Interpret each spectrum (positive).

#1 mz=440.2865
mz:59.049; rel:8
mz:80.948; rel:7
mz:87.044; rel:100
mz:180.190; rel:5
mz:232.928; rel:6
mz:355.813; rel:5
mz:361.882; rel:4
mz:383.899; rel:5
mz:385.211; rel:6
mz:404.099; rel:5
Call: By mass alone: 87.044 C4H7O2+, 59.049 C3H7O+. Candidate ion formulas, none certain: C20H42NO9+ (37% of fragment height). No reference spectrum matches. CE 30.

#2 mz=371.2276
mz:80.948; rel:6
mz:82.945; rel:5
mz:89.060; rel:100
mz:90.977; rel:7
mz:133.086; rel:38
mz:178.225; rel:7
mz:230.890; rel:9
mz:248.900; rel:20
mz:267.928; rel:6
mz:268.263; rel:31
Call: Ion formula probably C16H35O9+. CE 30.
Peak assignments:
  133.086 C6H13O3+
  89.060 C4H9O2+

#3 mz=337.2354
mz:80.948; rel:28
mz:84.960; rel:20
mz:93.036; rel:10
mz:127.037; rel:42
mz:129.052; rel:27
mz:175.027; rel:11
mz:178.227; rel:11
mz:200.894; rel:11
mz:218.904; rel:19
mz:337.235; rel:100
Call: Ion formula probably C18H34NaO4+. CE 40.

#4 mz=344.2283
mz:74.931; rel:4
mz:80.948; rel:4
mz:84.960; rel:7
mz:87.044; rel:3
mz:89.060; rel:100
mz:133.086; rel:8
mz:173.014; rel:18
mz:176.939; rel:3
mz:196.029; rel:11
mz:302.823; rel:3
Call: Tentatively heptaethylene glycol, OCCOCCOCCOCCOCCOCCOCCO (C14H30O8, [M+NH4]+). CE 50.
Possible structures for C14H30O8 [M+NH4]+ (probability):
  heptaethylene glycol, OCCOCCOCCOCCOCCOCCOCCO, p=69%
  not listed, p=31%
Peak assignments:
  133.086 C6H13O3+
  89.060 C4H9O2+

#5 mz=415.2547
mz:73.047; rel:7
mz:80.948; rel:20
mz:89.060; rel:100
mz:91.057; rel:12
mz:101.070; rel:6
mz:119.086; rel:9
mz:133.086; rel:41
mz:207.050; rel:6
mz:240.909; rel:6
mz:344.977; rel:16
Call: Likely Nonaethylene glycol, OCCOCCOCCOCCOCCOCCOCCOCCOCCO (C18H38O10, [M+H]+). CE 30.
Possible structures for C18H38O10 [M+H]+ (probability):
  Nonaethylene glycol, OCCOCCOCCOCCOCCOCCOCCOCCOCCO, p=83%
  not listed, p=17%
Peak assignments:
  207.050 C7H11O7+
  133.086 C6H13O3+ (piece *CCOCCOCCO)
  119.086 C9H11+
  89.060 C4H9O2+ (piece *CCOCCO)

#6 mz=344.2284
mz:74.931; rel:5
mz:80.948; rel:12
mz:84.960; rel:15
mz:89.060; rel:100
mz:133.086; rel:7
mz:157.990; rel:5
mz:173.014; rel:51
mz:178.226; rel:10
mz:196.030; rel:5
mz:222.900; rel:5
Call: Tentatively heptaethylene glycol, OCCOCCOCCOCCOCCOCCOCCO (C14H30O8, [M+NH4]+). CE 50.
Possible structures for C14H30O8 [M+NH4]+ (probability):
  heptaethylene glycol, OCCOCCOCCOCCOCCOCCOCCO, p=69%
  not listed, p=31%
Peak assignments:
  133.086 C6H13O3+
  89.060 C4H9O2+

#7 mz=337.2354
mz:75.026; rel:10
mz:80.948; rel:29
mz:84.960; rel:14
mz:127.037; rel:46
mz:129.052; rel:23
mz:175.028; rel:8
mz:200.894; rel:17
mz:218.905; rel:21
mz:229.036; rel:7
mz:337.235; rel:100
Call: Ion formula probably C18H34NaO4+. CE 40.

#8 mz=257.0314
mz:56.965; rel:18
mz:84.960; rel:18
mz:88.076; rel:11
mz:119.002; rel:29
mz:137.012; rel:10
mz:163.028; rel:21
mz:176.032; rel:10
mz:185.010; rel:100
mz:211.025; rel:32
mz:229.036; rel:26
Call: Reads as inorganic or metal-containing ion. This scan alone may not settle the call. CE 40.

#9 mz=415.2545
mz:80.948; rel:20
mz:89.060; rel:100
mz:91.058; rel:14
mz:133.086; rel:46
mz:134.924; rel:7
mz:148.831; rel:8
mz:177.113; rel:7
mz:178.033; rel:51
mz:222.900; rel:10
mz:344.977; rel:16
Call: Likely Nonaethylene glycol, OCCOCCOCCOCCOCCOCCOCCOCCOCCO (C18H38O10, [M+H]+). CE 30.
Possible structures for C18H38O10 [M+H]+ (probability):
  Nonaethylene glycol, OCCOCCOCCOCCOCCOCCOCCOCCOCCO, p=83%
  not listed, p=17%
Peak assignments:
  177.113 C8H17O4+ (piece *CCOCCOCCOCCO)
  133.086 C6H13O3+ (piece *CCOCCOCCO)
  89.060 C4H9O2+ (piece *CCOCCO)

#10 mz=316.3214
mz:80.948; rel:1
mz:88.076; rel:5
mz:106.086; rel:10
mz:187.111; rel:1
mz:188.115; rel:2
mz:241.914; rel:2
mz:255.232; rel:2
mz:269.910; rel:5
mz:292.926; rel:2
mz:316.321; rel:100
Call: Ion formula probably C19H42NO2+. CE 25.

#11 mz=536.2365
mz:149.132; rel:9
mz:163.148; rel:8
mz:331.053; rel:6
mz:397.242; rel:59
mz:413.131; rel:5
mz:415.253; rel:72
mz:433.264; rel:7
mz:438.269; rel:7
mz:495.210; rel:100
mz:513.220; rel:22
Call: By mass alone: 163.148 C12H19+, 149.132 C11H17+. Formula: undetermined. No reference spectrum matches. CE 30.

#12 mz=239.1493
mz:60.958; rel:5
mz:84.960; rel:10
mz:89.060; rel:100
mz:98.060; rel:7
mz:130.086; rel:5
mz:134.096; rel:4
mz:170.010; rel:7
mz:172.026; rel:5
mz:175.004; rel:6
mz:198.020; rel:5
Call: Tentatively pentaethylene glycol, OCCOCCOCCOCCOCCO (C10H22O6, [M+H]+). CE 40.
Possible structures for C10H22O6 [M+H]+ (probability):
  pentaethylene glycol, OCCOCCOCCOCCOCCO, p=51%
  not listed, p=49%
Peak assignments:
  89.060 C4H9O2+

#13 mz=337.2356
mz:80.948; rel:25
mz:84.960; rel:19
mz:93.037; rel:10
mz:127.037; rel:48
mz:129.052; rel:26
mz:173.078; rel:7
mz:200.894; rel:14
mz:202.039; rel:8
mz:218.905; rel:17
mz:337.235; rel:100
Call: Ion formula probably C18H34NaO4+. CE 40.

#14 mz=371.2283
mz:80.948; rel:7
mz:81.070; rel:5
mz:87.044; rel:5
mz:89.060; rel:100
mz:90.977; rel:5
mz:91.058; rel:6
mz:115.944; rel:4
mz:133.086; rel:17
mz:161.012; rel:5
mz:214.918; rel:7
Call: Tentatively Octaethylene glycol, OCCOCCOCCOCCOCCOCCOCCOCCO (C16H34O9, [M+H]+). This scan alone may not settle the call. CE 40.
Possible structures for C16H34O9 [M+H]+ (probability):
  Octaethylene glycol, OCCOCCOCCOCCOCCOCCOCCOCCO, p=64%
  not listed, p=36%
Peak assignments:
  133.086 C6H13O3+
  89.060 C4H9O2+
  87.044 C4H7O2+
  81.070 C6H9+

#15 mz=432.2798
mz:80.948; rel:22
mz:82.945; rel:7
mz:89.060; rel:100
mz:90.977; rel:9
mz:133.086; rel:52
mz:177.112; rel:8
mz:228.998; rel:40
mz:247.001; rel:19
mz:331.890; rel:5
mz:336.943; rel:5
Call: Likely Nonaethylene glycol, OCCOCCOCCOCCOCCOCCOCCOCCOCCO (C18H38O10, [M+NH4]+). Class: Organooxygen compounds. This scan alone may not settle the call. CE 30.
Possible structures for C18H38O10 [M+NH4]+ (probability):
  Nonaethylene glycol, OCCOCCOCCOCCOCCOCCOCCOCCOCCO, p=71%
  not listed, p=29%
Peak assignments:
  177.112 C8H17O4+ (piece *CCOCCOCCOCCO)
  133.086 C6H13O3+ (piece *CCOCCOCCO)
  89.060 C4H9O2+ (piece *CCOCCO)

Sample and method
Source given for the study: Homo sapiens
Dataset: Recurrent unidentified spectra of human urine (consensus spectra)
